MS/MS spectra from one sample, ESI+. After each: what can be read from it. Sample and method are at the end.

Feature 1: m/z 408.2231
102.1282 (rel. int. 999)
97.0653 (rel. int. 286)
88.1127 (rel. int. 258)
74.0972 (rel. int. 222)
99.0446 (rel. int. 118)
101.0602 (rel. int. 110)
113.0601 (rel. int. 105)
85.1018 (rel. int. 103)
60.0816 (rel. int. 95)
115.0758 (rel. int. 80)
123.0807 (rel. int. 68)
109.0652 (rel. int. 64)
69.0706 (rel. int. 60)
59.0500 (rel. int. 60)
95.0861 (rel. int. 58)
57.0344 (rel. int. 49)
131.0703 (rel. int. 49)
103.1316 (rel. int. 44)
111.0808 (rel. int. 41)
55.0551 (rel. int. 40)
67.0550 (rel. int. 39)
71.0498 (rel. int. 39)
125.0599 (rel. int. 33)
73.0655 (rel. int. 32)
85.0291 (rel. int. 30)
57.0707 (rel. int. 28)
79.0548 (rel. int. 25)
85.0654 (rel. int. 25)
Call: Tentative composition C18H34NO9+. (p = 0.78) The spectrum may be mixed. It comes off at 524 s. CE 30.
Annotated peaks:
55.0551 C4H7+
57.0344 C3H5O+
59.0500 C3H7O+
69.0706 C5H9+
85.1018 C6H13+
95.0861 C7H11+
97.0653 C6H9O+
99.0446 C5H7O2+
101.0602 C5H9O2+
109.0652 C7H9O+
111.0808 C7H11O+
113.0601 C6H9O2+
115.0758 C6H11O2+
123.0807 C8H11O+
131.0703 C6H11O3+

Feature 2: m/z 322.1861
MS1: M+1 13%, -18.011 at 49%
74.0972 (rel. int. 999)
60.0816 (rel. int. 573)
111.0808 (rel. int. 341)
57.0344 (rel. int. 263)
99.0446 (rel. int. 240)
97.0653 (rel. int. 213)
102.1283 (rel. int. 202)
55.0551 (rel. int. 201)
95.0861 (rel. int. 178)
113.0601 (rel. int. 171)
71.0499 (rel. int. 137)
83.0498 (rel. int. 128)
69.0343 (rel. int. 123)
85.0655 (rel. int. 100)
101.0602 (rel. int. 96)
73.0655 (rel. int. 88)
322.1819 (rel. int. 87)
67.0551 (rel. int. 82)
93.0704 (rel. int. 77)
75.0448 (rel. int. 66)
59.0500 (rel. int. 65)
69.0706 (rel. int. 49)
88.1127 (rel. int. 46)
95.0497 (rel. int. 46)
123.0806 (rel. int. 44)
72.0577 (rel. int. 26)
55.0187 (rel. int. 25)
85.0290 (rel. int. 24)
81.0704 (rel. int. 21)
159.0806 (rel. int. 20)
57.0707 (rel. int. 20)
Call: Tentative composition C14H28NO7+. (p = 0.76). It comes off at 522 s. CE 30.
Annotated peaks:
55.0551 C4H7+
57.0344 C3H5O+
59.0500 C3H7O+
67.0551 C5H7+
69.0343 C4H5O+
69.0706 C5H9+
71.0499 C4H7O+
73.0655 C4H9O+
75.0448 C3H7O2+
83.0498 C5H7O+
85.0655 C5H9O+
93.0704 C7H9+
95.0497 C6H7O+
95.0861 C7H11+
97.0653 C6H9O+
99.0446 C5H7O2+
101.0602 C5H9O2+
111.0808 C7H11O+
113.0601 C6H9O2+
123.0806 C8H11O+

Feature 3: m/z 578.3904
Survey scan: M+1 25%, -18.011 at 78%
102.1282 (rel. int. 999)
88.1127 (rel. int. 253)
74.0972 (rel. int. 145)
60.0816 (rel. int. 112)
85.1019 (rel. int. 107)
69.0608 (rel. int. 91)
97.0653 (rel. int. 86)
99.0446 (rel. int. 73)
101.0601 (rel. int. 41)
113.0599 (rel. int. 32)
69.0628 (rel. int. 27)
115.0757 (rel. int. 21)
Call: Candidate ion formulas, none certain: C29H56NO10+ 0.73. Under C29H56NO10+: main product ions: 101.0601 C5H9O2+, 99.0446 C5H7O2+, 97.0653 C6H9O+, 85.1019 C6H13+. It comes off at 520 s. CE 30.

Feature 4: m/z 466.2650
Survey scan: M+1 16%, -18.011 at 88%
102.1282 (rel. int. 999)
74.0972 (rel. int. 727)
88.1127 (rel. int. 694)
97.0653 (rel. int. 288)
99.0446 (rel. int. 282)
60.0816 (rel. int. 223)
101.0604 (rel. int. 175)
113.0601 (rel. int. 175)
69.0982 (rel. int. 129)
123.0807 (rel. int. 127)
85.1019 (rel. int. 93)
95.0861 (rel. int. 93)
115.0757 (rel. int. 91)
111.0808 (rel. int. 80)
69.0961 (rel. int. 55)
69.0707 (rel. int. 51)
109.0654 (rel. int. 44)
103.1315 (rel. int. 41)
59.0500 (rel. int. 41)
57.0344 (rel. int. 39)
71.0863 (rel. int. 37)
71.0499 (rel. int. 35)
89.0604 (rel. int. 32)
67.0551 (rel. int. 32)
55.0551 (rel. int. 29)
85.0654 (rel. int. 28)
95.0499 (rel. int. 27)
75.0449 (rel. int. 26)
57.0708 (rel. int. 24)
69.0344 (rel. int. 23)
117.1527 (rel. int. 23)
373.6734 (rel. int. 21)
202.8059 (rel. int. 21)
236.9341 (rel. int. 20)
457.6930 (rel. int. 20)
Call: Tentative composition C21H40NO10+. This spectrum alone may not be enough to confirm it. (p = 0.72). It comes off at 522 s. CE 30.
Annotated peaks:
59.0500 C3H7O+
69.0707 C5H9+
85.1019 C6H13+
95.0861 C7H11+
97.0653 C6H9O+
99.0446 C5H7O2+
101.0604 C5H9O2+
109.0654 C7H9O+
111.0808 C7H11O+
113.0601 C6H9O2+
115.0757 C6H11O2+
123.0807 C8H11O+

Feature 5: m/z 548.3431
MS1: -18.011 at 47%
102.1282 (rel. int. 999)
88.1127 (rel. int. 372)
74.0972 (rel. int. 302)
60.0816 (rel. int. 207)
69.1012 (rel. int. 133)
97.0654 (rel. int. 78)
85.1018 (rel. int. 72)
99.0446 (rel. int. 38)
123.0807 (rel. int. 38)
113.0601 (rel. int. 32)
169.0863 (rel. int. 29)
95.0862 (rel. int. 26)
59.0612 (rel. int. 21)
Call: Candidate ion formulas, none certain: C27H50NO10+ 0.67. Under C27H50NO10+: main product ions: 97.0654 C6H9O+, 85.1018 C6H13+. It comes off at 522 s. CE 30.

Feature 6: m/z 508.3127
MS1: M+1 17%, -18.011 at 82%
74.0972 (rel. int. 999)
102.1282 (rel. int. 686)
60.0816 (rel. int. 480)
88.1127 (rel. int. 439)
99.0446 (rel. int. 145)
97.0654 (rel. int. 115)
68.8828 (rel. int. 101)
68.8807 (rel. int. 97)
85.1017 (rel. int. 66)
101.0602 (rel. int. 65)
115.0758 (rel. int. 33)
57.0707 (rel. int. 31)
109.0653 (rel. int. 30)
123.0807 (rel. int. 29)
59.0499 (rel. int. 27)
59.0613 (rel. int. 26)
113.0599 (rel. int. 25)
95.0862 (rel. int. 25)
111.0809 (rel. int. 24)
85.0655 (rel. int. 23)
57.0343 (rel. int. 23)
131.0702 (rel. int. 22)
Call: Low-mass fragments fit 102.1282 C6H16N+, 101.0602 C5H9O2+, 99.0446 C5H7O2+, 97.0654 C6H9O+, 88.1127 C5H14N+, 85.1017 C6H13+, 74.0972 C4H12N+. It comes off at 520 s. CE 30.

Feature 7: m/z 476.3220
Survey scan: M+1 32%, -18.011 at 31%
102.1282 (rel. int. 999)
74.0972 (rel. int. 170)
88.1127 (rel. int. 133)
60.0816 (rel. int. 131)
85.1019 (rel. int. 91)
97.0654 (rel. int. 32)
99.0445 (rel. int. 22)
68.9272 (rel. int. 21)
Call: Candidate ion formulas, none certain: C24H46NO8+ 0.83. Low-mass fragments fit 102.1282 C6H16N+, 88.1127 C5H14N+, 85.1019 C6H13+, 74.0972 C4H12N+. It comes off at 522 s. CE 30.

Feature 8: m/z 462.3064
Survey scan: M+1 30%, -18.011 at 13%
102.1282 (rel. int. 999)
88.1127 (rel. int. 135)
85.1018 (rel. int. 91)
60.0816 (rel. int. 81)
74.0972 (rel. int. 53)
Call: Candidate ion formulas, none certain: C23H44NO8+ 0.84. Low-mass fragments fit 102.1282 C6H16N+, 88.1127 C5H14N+, 85.1018 C6H13+, 74.0972 C4H12N+. It comes off at 522 s. CE 30.

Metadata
Organism: Homo sapiens
Acquired on: Thermo Q Exactive Orbitrap
Preparation in this study: Cells scraped, lipids extracted with methanol/MTBE/water, upper phase dried; reversed-phase C18 LC on Thermo Q Exactive Orbitrap with positive/negative polarity switching.
Sample metadata: material: pancreatic cancer cells; extract: methanol/MTBE/water lipid extraction (upper MTBE phase); strain: MiaPaCa-2; chromatography: Reversed phase; Cadenza CD-C18 HPLC column (3.0 μm) 2.0 mm i.d. x 150 mm length (Imtakt, CD025)
Dataset: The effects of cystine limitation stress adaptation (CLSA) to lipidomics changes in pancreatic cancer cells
